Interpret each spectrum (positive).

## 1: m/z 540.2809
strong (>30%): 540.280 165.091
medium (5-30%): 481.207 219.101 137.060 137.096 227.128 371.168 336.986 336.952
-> Mass differences fit C3H9N to 481.207. By mass alone: 137.096 C9H13O+. It comes off at 4.4 min.

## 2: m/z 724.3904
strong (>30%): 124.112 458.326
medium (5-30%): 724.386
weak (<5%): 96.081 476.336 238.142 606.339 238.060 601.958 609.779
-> Best ion formula, uncertain: C37H58NO13+. It comes off at 4.8 min.
Peak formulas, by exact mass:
  m/z 724.386 precursor
  m/z 458.326 C28H44NO4+
  m/z 124.112 C8H14N+
  m/z 96.081 C6H10N+

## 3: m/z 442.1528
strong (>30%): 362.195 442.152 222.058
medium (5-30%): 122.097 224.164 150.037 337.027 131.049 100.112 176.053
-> Ion C20H28NO8S+, likely [M+H]+ of C20H27NO8S; structure open. Class: Benzene and substituted derivatives. It comes off at 4.8 min.
Peak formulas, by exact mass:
  m/z 442.152 precursor
  m/z 362.195 C20H28NO5+
  m/z 224.164 C13H22NO2+
  m/z 222.058 C11H12NO2S+
  m/z 176.053 C10H10NS+
  m/z 150.037 C8H8NS+
  m/z 131.049 C9H7O+
  m/z 122.097 C8H12N+
  m/z 100.112 C6H14N+

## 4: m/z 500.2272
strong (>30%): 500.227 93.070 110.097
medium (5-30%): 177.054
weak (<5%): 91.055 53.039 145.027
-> Best ion formula, uncertain: C27H34NO8+. It comes off at 4.1 min.
Peak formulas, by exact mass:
  m/z 500.227 precursor
  m/z 177.054 C10H9O3+
  m/z 110.097 C7H12N+
  m/z 93.070 C7H9+
  m/z 91.055 C7H7+

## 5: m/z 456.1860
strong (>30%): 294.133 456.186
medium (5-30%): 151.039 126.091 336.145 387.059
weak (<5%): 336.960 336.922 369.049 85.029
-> Best ion formula, uncertain: C21H30NO10+. It comes off at 3.3 min.
Peak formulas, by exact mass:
  m/z 456.186 precursor
  m/z 336.145 C17H22NO6+
  m/z 294.133 C15H20NO5+
  m/z 151.039 C8H7O3+
  m/z 126.091 C7H12NO+

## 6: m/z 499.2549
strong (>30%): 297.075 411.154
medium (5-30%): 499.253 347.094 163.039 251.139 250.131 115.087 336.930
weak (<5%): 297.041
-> Tentative formulas, best first: C26H35N4O6+, score 0.36. By mass alone: 115.087 C5H11N2O+. It comes off at 3.3 min.

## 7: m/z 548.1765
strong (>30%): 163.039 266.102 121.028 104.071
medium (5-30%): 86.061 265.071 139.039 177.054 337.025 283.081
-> By mass alone: 139.039 C7H7O3+, 104.071 C4H10NO2+. It comes off at 4.6 min.

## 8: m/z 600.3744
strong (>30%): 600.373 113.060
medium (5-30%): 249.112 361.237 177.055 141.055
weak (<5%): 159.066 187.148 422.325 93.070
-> Tentative formulas, best first: C31H54NO10+, score 0.59. Under C31H54NO10+: fragments: 422.325 C25H44NO4+, 361.237 C22H33O4+, 249.112 C14H17O4+, 187.148 C14H19+, 177.055 C10H9O3+, 159.066 C7H11O4+, 141.055 C7H9O3+, 113.060 C6H9O2+, 93.070 C7H9+. It comes off at 4.5 min.

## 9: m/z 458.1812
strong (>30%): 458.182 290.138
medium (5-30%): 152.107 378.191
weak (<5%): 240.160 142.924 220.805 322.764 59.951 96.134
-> Tentative formulas, best first: C24H28NO8+, score 0.46. By mass alone: 152.107 C9H14NO+. It comes off at 4.5 min.

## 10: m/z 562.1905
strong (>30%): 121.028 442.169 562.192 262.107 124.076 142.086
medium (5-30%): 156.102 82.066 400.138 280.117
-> Ion C27H32NO12+, likely [M+H]+ of C27H31NO12; structure open. Class: Benzene and substituted derivatives. It comes off at 1.9 min.
Peak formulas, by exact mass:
  m/z 562.192 precursor
  m/z 442.169 C20H28NO10+
  m/z 400.138 C21H22NO7+
  m/z 280.117 C14H18NO5+
  m/z 262.107 C14H16NO4+
  m/z 156.102 C8H14NO2+
  m/z 142.086 C7H12NO2+
  m/z 124.076 C7H10NO+
  m/z 121.028 C7H5O2+
  m/z 82.066 C5H8N+

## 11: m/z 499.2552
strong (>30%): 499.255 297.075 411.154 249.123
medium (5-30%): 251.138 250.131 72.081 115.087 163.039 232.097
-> Tentative formulas, best first: C26H35N4O6+, score 0.44. By mass alone: 115.087 C5H11N2O+. It comes off at 1.9 min.

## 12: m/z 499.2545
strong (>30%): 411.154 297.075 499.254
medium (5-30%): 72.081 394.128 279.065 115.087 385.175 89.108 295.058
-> Tentative formulas, best first: C26H35N4O6+, score 0.47. By mass alone: 115.087 C5H11N2O+, 89.108 C4H13N2+. It comes off at 2.3 min.

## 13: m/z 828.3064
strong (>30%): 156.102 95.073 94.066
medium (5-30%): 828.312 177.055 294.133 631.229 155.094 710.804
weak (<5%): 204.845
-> By mass alone: 156.102 C8H14NO2+, 94.066 C6H8N+. It comes off at 4.2 min.

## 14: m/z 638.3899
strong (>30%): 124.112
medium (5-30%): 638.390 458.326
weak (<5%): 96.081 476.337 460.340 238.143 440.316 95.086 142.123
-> Tentative formulas, best first: C34H56NO10+, score 0.74. Under C34H56NO10+: assigned ions: 476.337 C28H46NO5+, 458.326 C28H44NO4+. Mass differences fit C6H12O6 to 458.326. It comes off at 4.6 min.

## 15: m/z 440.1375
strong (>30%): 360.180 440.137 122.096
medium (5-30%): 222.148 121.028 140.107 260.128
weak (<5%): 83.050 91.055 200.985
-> Tentative formulas, best first: C20H26NO8S+, score 0.47. Mass differences fit SO3 to 360.180. By mass alone: 140.107 C8H14NO+, 122.096 C8H12N+. It comes off at 4.7 min.

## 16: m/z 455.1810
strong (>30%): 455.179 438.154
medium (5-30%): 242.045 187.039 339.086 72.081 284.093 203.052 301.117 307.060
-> Ion C24H27N2O7+, likely [M+H]+ of C24H26N2O7; structure open. It comes off at 4.0 min.
Structure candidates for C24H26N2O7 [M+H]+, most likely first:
  0.20 COc1cc(C2c3c(c4ccccc4oc3=O)OC2C(=O)NCCCCN)cc(OC)c1O (in silico)
  0.80 other
Peak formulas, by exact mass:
  m/z 455.179 precursor
  m/z 438.154 C24H24NO7+
  m/z 339.086 C19H15O6+
  m/z 307.060 C18H11O5+
  m/z 242.045 C13H8NO4+
  m/z 187.039 C11H7O3+
  m/z 72.081 C4H10N+

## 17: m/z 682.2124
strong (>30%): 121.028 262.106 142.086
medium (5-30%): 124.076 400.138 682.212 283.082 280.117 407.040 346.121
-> By mass alone: 142.086 C7H12NO2+, 124.076 C7H10NO+. It comes off at 4.4 min.

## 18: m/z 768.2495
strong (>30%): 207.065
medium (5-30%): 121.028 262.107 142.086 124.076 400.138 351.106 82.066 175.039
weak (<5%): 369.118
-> By mass alone: 142.086 C7H12NO2+, 124.076 C7H10NO+, 82.066 C5H8N+. It comes off at 4.5 min.

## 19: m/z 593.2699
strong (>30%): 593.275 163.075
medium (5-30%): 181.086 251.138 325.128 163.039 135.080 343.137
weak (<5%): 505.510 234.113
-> By mass alone: 135.080 C9H11O+. It comes off at 4.3 min.

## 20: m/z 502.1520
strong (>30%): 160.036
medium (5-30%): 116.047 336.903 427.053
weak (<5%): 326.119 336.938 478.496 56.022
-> Tentative formulas, best first: C25H28NO8S+, score 0.45. It comes off at 1.9 min.

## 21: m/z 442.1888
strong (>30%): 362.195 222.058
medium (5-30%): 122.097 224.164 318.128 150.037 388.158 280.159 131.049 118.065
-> By mass alone: 122.097 C8H12N+, 118.065 C8H8N+. It comes off at 4.8 min.

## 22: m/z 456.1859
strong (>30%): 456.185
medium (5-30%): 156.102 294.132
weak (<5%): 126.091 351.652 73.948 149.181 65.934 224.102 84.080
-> By mass alone: 156.102 C8H14NO2+, 126.091 C7H12NO+. It comes off at 2.3 min.

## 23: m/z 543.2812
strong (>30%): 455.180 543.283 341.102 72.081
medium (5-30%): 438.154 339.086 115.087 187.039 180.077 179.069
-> By mass alone: 115.087 C5H11N2O+. It comes off at 1.9 min.

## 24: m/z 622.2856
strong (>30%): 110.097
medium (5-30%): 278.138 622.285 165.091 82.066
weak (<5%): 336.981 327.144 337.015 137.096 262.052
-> By mass alone: 110.097 C7H12N+, 82.066 C5H8N+. It comes off at 4.5 min.

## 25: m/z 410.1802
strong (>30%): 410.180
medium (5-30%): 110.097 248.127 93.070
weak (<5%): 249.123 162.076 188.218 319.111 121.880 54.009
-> Best ion formula, uncertain: C20H28NO8+. It comes off at 2.3 min.
Peak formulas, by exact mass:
  m/z 410.180 precursor
  m/z 248.127 C14H18NO3+
  m/z 162.076 C6H12NO4+
  m/z 110.097 C7H12N+
  m/z 93.070 C7H9+

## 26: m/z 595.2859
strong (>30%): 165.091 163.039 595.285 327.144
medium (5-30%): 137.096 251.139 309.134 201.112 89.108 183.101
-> Tentative formulas, best first: C29H43N2O11+, score 0.82. Under C29H43N2O11+: peaks explained: 327.144 C16H23O7+, 309.134 C16H21O6+, 251.139 C13H19N2O3+, 201.112 C10H17O4+, 183.101 C10H15O3+, 165.091 C10H13O2+, 163.039 C9H7O3+, 137.096 C9H13O+, 89.108 C4H13N2+. It comes off at 4.3 min.

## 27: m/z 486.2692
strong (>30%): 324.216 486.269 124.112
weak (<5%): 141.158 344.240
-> Best ion formula, uncertain: C24H40NO9+. It comes off at 4.1 min.
Peak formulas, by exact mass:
  m/z 486.269 precursor
  m/z 324.216 C18H30NO4+
  m/z 124.112 C8H14N+

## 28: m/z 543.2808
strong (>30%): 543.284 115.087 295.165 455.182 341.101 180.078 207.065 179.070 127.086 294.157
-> Tentative formulas, best first: C28H39N4O7+, score 0.12. By mass alone: 127.086 C6H11N2O+, 115.087 C5H11N2O+. It comes off at 3.3 min.

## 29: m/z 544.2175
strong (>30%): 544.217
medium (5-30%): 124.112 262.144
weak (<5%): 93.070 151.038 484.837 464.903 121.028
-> Tentative formulas, best first: C28H34NO10+, score 0.83. Under C28H34NO10+: assigned ions: 262.144 C15H20NO3+, 151.038 C8H7O3+, 124.112 C8H14N+, 121.028 C7H5O2+, 93.070 C7H9+. It comes off at 4.1 min.

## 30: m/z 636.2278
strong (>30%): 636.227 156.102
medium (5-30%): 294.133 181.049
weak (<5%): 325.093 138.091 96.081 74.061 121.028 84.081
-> Tentative formulas, best first: C30H38NO14+, score 0.81. Under C30H38NO14+: fragments: 294.133 C15H20NO5+, 181.049 C9H9O4+, 156.102 C8H14NO2+. It comes off at 3.9 min.

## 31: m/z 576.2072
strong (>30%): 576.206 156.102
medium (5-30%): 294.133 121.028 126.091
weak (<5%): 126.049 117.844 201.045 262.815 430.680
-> Best ion formula, uncertain: C28H34NO12+. It comes off at 3.5 min.
Peak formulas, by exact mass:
  m/z 576.206 precursor
  m/z 294.133 C15H20NO5+
  m/z 156.102 C8H14NO2+
  m/z 126.091 C7H12NO+
  m/z 121.028 C7H5O2+

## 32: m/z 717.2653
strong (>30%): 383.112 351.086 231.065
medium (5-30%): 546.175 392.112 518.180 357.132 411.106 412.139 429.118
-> Ion C38H41N2O12+, likely [M+H]+ of C38H40N2O12; structure open. Class: Aryltetralin lignans. It comes off at 4.7 min.
Structure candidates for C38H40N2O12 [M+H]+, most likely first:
  0.20 COc1cc(C2c3c(cc(OC)c(O)c3OC)C=C(C(=O)NCC(O)c3ccc(O)cc3)C2C(=O)NCC(O)c2ccc(O)cc2)cc(OC)c1O (in silico)
  0.80 other
Peak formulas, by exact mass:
  m/z 546.175 C30H28NO9+
  m/z 518.180 C29H28NO8+
  m/z 429.118 C22H21O9+
  m/z 412.139 C22H22NO7+
  m/z 411.106 C22H19O8+
  m/z 392.112 C22H18NO6+
  m/z 383.112 C21H19O7+
  m/z 357.132 C20H21O6+
  m/z 351.086 C20H15O6+
  m/z 231.065 C13H11O4+

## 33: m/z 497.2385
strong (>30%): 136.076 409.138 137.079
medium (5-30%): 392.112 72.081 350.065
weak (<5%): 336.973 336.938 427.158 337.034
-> Best ion formula, uncertain: C26H33N4O6+. It comes off at 1.9 min.
Peak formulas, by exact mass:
  m/z 409.138 C22H21N2O6+
  m/z 136.076 C8H10NO+
  m/z 72.081 C4H10N+

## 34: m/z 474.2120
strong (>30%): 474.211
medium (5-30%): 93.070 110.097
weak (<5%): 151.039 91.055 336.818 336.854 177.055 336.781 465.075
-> Best ion formula, uncertain: C25H32NO8+. This ion alone may not settle the call. It comes off at 3.7 min.
Peak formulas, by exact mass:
  m/z 474.211 precursor
  m/z 177.055 C10H9O3+
  m/z 151.039 C8H7O3+
  m/z 110.097 C7H12N+
  m/z 93.070 C7H9+
  m/z 91.055 C7H7+

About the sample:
Source: Capsicum annuum
Acquired on: Orbitrap Fusion
Study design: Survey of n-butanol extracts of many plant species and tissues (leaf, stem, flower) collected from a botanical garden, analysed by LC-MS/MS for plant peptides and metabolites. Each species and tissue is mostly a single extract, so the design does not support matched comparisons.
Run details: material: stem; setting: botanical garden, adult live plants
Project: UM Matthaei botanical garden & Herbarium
Tags: Plant peptides
